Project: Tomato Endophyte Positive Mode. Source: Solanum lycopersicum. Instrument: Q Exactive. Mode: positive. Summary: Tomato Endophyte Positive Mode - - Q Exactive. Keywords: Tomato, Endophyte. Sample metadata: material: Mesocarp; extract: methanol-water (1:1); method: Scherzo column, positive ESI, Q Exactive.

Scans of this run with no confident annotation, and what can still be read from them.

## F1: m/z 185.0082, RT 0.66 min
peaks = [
    (185.0084, 100, "C7H5O6+ (precursor)"),
    (167.0824, 1),
    (167.0703, 8),
    (157.0137, 1, "C6H5O5+ loss of CO"),
    (156.1020, 2),
    (149.0714, 2),
    (149.0598, 2),
    (141.0184, 16, "C6H5O4+ loss of CO2"),
    (140.0706, 1),
    (139.0758, 5),
    (138.0917, 1),
    (127.0393, 2),
    (125.0598, 5),
    (123.0442, 1),
    (121.0649, 3),
    (117.9798, 1),
    (116.9724, 1),
    (113.0233, 1, "C5H5O3+ loss of C2O3"),
    (111.0808, 3),
    (111.0442, 8),
    (111.0078, 1, "C5H3O3+ loss of C2H2O3"),
    (99.0440, 1),
    (98.0601, 1),
    (97.0650, 2),
    (97.0286, 29, "C5H5O2+ loss of C2O4"),
    (95.0493, 2),
    (95.0128, 2, "C5H3O2+ loss of C2H2O4"),
    (93.0700, 2),
    (91.0544, 1),
    (86.0603, 1),
    (85.0288, 1, "C4H5O2+ loss of C3O4"),
    (83.0495, 4),
    (81.0338, 1),
    (79.0545, 1),
    (71.0495, 2),
    (71.0132, 3, "C3H3O2+ loss of C4H2O4")
]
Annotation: [M+H]+ of C7H4O6, probably Chelidonic acid, O=C(O)c1cc(=O)cc(C(=O)O)o1. Likely class: Pyrans. (p = 0.73).
Structure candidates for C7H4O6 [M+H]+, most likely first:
  Chelidonic acid, O=C(O)c1cc(=O)cc(C(=O)O)o1, p=73%
  4-oxopyran-2,3-dicarboxylic acid, O=C(O)c1occc(=O)c1C(=O)O, p=11%
  something else, p=16%

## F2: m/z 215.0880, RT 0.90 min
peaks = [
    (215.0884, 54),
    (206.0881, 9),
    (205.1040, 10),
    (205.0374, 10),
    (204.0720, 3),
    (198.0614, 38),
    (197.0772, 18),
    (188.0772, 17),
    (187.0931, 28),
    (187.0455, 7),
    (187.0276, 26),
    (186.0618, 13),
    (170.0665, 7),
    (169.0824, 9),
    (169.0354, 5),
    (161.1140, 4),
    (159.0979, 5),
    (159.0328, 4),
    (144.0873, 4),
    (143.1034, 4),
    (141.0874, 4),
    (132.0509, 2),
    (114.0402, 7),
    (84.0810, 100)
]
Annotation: Precursor loses NH3 to 198.0614, H2O to 197.0772, HCN to 188.0772, CO to 187.0931.

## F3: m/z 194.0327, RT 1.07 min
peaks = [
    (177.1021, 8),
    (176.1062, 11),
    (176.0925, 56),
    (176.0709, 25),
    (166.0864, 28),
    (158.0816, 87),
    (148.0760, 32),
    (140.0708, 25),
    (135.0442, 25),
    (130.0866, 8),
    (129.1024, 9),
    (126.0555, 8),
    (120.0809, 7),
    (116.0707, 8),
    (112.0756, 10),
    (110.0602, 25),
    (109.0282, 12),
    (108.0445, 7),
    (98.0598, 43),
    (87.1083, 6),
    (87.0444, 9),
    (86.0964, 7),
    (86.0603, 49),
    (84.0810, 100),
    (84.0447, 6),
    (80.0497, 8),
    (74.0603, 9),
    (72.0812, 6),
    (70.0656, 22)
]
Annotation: Tentative composition C6H9KN3O2+. Another ion of the same compound would help confirm this. Some main peaks are unassigned, so the spectrum may be mixed.

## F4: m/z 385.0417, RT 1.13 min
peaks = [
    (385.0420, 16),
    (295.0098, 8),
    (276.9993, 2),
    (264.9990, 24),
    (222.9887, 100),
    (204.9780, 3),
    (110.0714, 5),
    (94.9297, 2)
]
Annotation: Precursor loses C6H10O5 to 222.9887. Low-mass fragments fit 110.0714 C5H8N3+.

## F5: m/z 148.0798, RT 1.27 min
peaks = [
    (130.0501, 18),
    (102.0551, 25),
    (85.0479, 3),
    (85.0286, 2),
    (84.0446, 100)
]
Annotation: [M+H]+ of C5H10N2O3, probably Glutamine, NC(=O)CCC(N)C(=O)O. What was isolated is the M+1 isotope of that ion. (p = 0.85)

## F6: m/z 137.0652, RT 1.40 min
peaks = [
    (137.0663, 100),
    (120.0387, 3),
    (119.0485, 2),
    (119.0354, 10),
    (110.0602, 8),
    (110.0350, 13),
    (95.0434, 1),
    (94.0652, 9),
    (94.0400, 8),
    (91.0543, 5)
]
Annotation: Composition C5H6N5+; not identified further. What was isolated is the M+1 isotope of that ion.

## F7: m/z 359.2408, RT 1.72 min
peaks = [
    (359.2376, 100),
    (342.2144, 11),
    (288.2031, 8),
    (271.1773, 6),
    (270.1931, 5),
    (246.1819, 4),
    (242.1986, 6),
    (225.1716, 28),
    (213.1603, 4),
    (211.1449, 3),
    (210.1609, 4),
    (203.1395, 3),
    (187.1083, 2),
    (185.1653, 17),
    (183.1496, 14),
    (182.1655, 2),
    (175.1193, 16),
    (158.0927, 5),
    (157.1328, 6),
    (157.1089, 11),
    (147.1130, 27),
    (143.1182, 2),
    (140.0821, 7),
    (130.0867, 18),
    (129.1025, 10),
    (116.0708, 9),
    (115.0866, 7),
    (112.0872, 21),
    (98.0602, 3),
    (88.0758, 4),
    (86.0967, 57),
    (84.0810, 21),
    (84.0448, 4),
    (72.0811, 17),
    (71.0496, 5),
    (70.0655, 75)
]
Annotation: Precursor loses NH3 to 342.2144. Tentative formulas, best first: C15H31N6O4+, score 0.86. If right, neutral C15H30N6O4, [M+H]+. Assuming C15H31N6O4+: peaks explained: 342.2144 C15H28N5O4+, 288.2031 C12H26N5O3+, 271.1773 C12H23N4O3+, 270.1931 C12H24N5O2+, 246.1819 C11H24N3O3+, 242.1986 C11H24N5O+, 225.1716 C11H21N4O+, 213.1603 C11H21N2O2+, 210.1609 C11H20N3O+, 185.1653 C10H21N2O+, 183.1496 C10H19N2O+, 175.1193 C6H15N4O2+, 158.0927 C6H12N3O2+, 157.1328 C8H17N2O+, 157.1089 C6H13N4O+, 147.1130 C6H15N2O2+, 140.0821 C6H10N3O+, 130.0867 C6H12NO2+, 129.1025 C6H13N2O+, 116.0708 C5H10NO2+, 115.0866 C5H11N2O+, 112.0872 C5H10N3+, 88.0758 C4H10NO+, 86.0967 C5H12N+, 84.0810 C5H10N+, 84.0448 C4H6NO+, 72.0811 C4H10N+, 71.0496 C4H7O+, 70.0655 C4H8N+. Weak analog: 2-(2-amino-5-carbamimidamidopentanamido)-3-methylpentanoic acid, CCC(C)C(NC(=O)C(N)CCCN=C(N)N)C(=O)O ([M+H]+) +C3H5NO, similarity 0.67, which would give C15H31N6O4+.

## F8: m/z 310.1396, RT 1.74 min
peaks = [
    (310.1390, 10, "C14H20N3O5+ (precursor)"),
    (293.1136, 5, "C14H17N2O5+ loss of NH3"),
    (292.1020, 4),
    (276.0867, 6),
    (264.1079, 6),
    (250.0923, 3),
    (226.0713, 3),
    (205.0371, 3),
    (196.0316, 3),
    (190.0717, 3),
    (181.0970, 3),
    (172.0599, 2),
    (148.0608, 9, "C5H10NO4+ loss of C9H10N2O"),
    (147.0766, 60, "C5H11N2O3+ loss of C9H9NO2"),
    (147.0446, 9, "C9H7O2+ loss of C5H13N3O3"),
    (136.0759, 100, "C8H10NO+ loss of C6H10N2O4"),
    (136.0204, 3),
    (130.0501, 56, "C5H8NO3+ loss of C9H12N2O2"),
    (129.1019, 2),
    (126.0551, 5, "C6H8NO2+ loss of C8H12N2O3"),
    (119.0494, 13, "C8H7O+ loss of C6H13N3O4"),
    (107.0493, 4, "C7H7O+"),
    (102.0551, 5, "C4H8NO2+"),
    (101.0711, 4, "C4H9N2O+"),
    (98.0603, 3),
    (97.0287, 2),
    (91.0544, 11, "C7H7+"),
    (88.0396, 2),
    (85.0286, 3),
    (84.0811, 9, "C5H10N+"),
    (84.0446, 28, "C4H6NO+"),
    (72.0812, 3),
    (70.0655, 3)
]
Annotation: [M+H]+ of C14H19N3O5; probably tyrosylglutamine, NC(=O)CCC(NC(=O)C(N)Cc1ccc(O)cc1)C(=O)O or a near isomer. Likely class: Carboxylic acids and derivatives. (p = 0.75).
Structure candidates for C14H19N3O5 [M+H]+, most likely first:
  tyrosylglutamine, NC(=O)CCC(NC(=O)C(N)Cc1ccc(O)cc1)C(=O)O, p=75%
  something else, p=25%

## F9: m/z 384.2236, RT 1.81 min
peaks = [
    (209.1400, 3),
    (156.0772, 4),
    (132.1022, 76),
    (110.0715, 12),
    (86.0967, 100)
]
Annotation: Low-mass fragments fit 132.1022 C6H14NO2+, 110.0715 C5H8N3+, 86.0967 C5H12N+. Possible markers: 86.0967 (leucine or isoleucine immonium). Tentative formulas, best first: C16H34NO9+, score 0.34; C17H30N5O5+, score 0.15.

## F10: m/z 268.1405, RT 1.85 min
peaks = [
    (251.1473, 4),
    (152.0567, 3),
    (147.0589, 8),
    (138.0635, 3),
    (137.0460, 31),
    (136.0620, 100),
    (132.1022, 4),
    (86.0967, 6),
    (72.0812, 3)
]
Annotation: Tentative formulas, best first: C11H18N5O3+, score 0.68. If right, neutral C11H17N5O3, [M+H]+. Assuming C11H18N5O3+: fragments: 137.0460 C5H5N4O+, 136.0620 C5H6N5+, 86.0967 C5H12N+.

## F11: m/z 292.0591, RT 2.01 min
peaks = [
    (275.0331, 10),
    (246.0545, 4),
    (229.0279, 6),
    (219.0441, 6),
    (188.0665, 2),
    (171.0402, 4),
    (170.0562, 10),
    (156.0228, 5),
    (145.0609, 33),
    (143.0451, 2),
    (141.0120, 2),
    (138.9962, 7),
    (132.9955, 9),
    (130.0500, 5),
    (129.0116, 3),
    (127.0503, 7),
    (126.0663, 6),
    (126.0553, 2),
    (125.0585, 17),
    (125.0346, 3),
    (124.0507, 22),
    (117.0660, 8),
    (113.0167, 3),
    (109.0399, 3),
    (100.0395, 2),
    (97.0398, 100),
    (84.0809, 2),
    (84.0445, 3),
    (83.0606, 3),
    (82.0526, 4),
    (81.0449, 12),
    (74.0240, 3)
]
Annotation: Tentative formulas, best first: C9H14N3O6S+, score 0.73. If right, neutral C9H13N3O6S, [M+H]+. Assuming C9H14N3O6S+: assigned ions: 275.0331 C9H11N2O6S+, 246.0545 C8H12N3O4S+, 229.0279 C8H9N2O4S+, 219.0441 C7H11N2O4S+, 170.0562 C6H8N3O3+, 156.0228 C5H6N3OS+, 145.0609 C5H9N2O3+, 138.9962 C5H3N2OS+, 132.9955 C4H5O3S+, 130.0500 C5H8NO3+, 127.0503 C5H7N2O2+, 126.0663 C5H8N3O+, 124.0507 C5H6N3O+, 117.0660 C4H9N2O2+, 97.0398 C4H5N2O+, 81.0449 C4H5N2+.

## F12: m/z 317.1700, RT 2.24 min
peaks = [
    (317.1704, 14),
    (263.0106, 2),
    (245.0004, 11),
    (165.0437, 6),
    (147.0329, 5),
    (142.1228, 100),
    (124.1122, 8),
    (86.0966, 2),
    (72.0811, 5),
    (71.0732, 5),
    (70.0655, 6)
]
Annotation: Low-mass fragments fit 142.1228 C8H16NO+, 124.1122 C8H14N+, 70.0655 C4H8N+.

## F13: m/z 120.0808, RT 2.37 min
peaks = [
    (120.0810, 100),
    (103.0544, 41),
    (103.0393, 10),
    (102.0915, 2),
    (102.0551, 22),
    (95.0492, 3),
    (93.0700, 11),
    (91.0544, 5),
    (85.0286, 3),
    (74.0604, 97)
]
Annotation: Composition C8H10N+; not identified further. This scan alone may not settle the call.

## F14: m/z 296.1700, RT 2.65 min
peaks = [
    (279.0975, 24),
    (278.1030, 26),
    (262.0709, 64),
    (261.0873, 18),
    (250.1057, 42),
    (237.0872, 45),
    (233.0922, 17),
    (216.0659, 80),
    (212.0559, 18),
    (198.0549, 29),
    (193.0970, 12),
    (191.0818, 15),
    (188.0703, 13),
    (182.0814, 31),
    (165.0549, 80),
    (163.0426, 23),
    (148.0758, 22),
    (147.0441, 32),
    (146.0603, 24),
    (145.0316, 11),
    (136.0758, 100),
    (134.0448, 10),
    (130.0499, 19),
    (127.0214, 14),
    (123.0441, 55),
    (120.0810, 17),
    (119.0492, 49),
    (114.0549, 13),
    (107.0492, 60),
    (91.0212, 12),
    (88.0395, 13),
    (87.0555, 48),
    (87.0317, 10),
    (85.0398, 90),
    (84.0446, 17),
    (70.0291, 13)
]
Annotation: Low-mass fragments fit 120.0810 C8H10N+, 88.0395 C3H6NO2+, 87.0555 C3H7N2O+, 85.0398 C3H5N2O+, 84.0446 C4H6NO+, 70.0291 C3H4NO+. Possible markers: 120.0810 (phenylalanine immonium), 84.0446 (glutamate or glutamine fragment).

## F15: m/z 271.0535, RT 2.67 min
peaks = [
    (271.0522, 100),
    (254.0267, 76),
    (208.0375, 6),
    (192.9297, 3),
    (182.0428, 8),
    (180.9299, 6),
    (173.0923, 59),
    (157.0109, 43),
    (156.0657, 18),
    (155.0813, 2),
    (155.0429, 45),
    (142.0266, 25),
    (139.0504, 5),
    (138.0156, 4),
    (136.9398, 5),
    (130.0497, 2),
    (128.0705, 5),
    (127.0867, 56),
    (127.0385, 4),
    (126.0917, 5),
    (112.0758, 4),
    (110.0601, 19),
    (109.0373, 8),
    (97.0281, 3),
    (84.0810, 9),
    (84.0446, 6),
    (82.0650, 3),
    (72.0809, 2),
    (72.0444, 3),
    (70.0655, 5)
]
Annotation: Precursor loses NH3 to 254.0267. Low-mass fragments fit 139.0504 C6H7N2O2+, 84.0446 C4H6NO+, 70.0655 C4H8N+.

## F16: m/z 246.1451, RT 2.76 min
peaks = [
    (229.1186, 38, "C10H17N2O4+ loss of NH3"),
    (228.1225, 32),
    (218.1387, 9),
    (212.0921, 82),
    (211.1084, 9, "C10H15N2O3+ loss of H2O + NH3"),
    (200.1259, 53),
    (200.0923, 11, "C9H14NO4+ loss of CH6N2"),
    (187.1079, 59, "C8H15N2O3+ loss of C2H5NO"),
    (186.0761, 10, "C8H12NO4+ loss of C2H8N2"),
    (183.1131, 12, "C9H15N2O2+ loss of CH5NO2"),
    (182.1178, 14),
    (168.0658, 31, "C8H10NO3+ loss of C2H10N2O"),
    (166.0865, 100, "C9H12NO2+ loss of CH8N2O2"),
    (155.1180, 11, "C8H15N2O+ loss of C2H5NO3"),
    (154.0864, 11, "C8H12NO2+ loss of C2H8N2O2"),
    (143.1181, 29, "C7H15N2O+ loss of C3H5NO3"),
    (141.1024, 89, "C7H13N2O+ loss of C3H7NO3"),
    (140.0707, 10, "C7H10NO2+ loss of C3H10N2O2"),
    (136.0396, 12, "C7H6NO2+ loss of C3H14N2O2"),
    (133.0609, 25, "C4H9N2O3+ loss of C6H11NO"),
    (132.1020, 21, "C6H14NO2+ loss of C4H6N2O2"),
    (131.0579, 20),
    (124.0395, 13, "C6H6NO2+ loss of C4H14N2O2"),
    (122.0600, 11, "C7H8NO+ loss of C3H12N2O3"),
    (113.1074, 31, "C6H13N2+ loss of C4H7NO4"),
    (110.0238, 48, "C5H4NO2+ loss of C5H16N2O2"),
    (98.0238, 20, "C4H4NO2+ loss of C6H16N2O2"),
    (94.0653, 13, "C6H8N+ loss of C4H12N2O4"),
    (88.0395, 10, "C3H6NO2+ loss of C7H14N2O2"),
    (87.0555, 71, "C3H7N2O+ loss of C7H13NO3"),
    (87.0317, 19),
    (86.0966, 91, "C5H12N+ loss of C5H8N2O4"),
    (85.0398, 15, "C3H5N2O+ loss of C7H15NO3"),
    (85.0287, 8, "C4H5O2+ loss of C6H15N3O2"),
    (84.0810, 10, "C5H10N+ loss of C5H10N2O4"),
    (84.0446, 16, "C4H6NO+ loss of C6H14N2O3")
]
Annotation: Tentatively Asn-Leu, CC(C)CC(NC(=O)C(N)CC(N)=O)C(=O)O or a related isomer (C10H19N3O4, [M+H]+). Likely class: Carboxylic acids and derivatives. (p = 0.52).
Structure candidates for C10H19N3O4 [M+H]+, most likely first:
  Asn-Leu, CC(C)CC(NC(=O)C(N)CC(N)=O)C(=O)O, p=40%
  Asparaginyl-Isoleucine, CCC(C)C(NC(=O)C(N)CC(N)=O)C(=O)O, p=5%
  something else, p=55%
